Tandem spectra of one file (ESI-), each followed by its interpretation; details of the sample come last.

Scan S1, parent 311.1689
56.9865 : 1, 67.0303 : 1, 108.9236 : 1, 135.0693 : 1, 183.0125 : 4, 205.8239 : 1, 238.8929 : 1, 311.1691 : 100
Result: Ranked ion formulas (unconfirmed): C17H27O3S- 0.09.

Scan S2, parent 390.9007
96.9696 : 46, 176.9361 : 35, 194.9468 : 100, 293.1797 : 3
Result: Reads as inorganic or metal-containing ion. (p = 0.80).

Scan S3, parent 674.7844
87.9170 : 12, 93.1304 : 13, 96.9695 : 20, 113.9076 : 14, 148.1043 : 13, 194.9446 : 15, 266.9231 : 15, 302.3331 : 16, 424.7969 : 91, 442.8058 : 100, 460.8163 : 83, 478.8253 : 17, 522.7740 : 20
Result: Reads as inorganic or metal-containing ion. (p = 0.80).

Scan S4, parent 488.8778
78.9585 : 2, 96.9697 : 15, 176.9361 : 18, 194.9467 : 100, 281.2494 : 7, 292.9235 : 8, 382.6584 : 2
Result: Reads as inorganic or metal-containing ion. (p = 0.80).

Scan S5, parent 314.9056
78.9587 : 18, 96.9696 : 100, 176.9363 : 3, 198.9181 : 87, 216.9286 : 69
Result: Reads as inorganic or metal-containing ion. (p = 0.80).

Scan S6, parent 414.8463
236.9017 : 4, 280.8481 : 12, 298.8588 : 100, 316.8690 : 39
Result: Reads as inorganic or metal-containing ion. (p = 0.80).

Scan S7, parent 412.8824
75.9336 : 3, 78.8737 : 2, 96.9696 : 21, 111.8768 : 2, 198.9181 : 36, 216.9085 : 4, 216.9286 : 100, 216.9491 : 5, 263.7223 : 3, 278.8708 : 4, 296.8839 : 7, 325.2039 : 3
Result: Reads as inorganic or metal-containing ion. (p = 0.80).

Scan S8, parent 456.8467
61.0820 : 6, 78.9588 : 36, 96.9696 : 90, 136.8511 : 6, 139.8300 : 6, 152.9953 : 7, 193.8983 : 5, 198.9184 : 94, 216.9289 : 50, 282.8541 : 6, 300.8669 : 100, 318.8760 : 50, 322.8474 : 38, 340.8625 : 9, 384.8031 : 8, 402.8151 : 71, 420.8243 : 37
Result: Reads as inorganic or metal-containing ion. (p = 0.80).

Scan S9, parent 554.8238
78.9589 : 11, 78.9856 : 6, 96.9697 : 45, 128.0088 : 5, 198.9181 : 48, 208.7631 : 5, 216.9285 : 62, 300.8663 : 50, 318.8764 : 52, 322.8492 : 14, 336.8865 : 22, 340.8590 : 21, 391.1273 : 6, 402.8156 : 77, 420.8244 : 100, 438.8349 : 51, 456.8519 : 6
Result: Reads as inorganic or metal-containing ion. (p = 0.80).

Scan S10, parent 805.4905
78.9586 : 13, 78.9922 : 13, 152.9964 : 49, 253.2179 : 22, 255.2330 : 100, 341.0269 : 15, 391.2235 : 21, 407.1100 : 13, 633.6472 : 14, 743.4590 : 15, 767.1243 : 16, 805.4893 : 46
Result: Tentative composition C41H74O13P-. Likely class: Glycerophospholipids. (p = 0.66).
Peak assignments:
- 805.4893: C41H74O13P- precursor
- 407.1100: C16H24O10P-
- 341.0269: C10H14O11P-
- 255.2330: C16H31O2-
- 253.2179: C16H29O2-
- 152.9964: C3H6O5P-
- 78.9586: O3P-

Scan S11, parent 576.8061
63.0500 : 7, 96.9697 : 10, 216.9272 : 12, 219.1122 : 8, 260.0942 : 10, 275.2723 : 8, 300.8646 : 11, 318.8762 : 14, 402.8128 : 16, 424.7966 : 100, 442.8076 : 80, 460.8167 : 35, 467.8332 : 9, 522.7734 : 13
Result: Reads as inorganic or metal-containing ion. (p = 0.80).

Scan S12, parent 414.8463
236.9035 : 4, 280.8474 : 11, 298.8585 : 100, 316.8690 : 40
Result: Reads as inorganic or metal-containing ion. (p = 0.80).

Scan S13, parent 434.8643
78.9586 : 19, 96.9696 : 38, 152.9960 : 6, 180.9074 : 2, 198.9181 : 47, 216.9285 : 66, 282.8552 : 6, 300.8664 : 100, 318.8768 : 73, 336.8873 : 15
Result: Reads as inorganic or metal-containing ion. (p = 0.80).

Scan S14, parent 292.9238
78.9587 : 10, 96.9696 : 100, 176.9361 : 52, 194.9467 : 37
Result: Reads as inorganic or metal-containing ion. (p = 0.80).

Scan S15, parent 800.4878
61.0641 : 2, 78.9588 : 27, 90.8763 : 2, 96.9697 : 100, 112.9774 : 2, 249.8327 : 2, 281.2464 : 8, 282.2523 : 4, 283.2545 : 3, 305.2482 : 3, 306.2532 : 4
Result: Tentative composition C45H71NO9P-. A better scan would help confirm this. (p = 0.68).
Peak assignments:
- 96.9697: H2O4P-
- 78.9588: O3P-

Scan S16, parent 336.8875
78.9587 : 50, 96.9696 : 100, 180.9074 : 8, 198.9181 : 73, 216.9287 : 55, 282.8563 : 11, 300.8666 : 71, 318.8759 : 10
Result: Reads as inorganic or metal-containing ion. (p = 0.80).

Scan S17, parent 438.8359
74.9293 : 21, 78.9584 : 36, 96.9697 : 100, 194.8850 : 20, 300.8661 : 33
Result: Reads as inorganic or metal-containing ion. (p = 0.65).

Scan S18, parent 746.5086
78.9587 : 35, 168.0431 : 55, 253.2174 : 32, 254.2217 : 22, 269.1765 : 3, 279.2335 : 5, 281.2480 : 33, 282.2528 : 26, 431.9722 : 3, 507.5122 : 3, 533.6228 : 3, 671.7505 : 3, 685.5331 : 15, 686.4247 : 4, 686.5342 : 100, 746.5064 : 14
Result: The ion is C40H74O10P-. The selected precursor is its M+1 isotope peak.

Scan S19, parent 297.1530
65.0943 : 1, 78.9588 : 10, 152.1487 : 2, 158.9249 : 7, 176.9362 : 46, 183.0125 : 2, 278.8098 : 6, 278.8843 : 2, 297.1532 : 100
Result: Reads as inorganic or metal-containing ion. (p = 0.80).

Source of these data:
Source: Homo sapiens
Mass spectrometer: Thermo Q Exactive Orbitrap
Method: negative polarity, reversed-phase C18
Extract: butanol-methanol (1:1)
Strain: LNCaP AI
Material: LNCaP AI cells
Run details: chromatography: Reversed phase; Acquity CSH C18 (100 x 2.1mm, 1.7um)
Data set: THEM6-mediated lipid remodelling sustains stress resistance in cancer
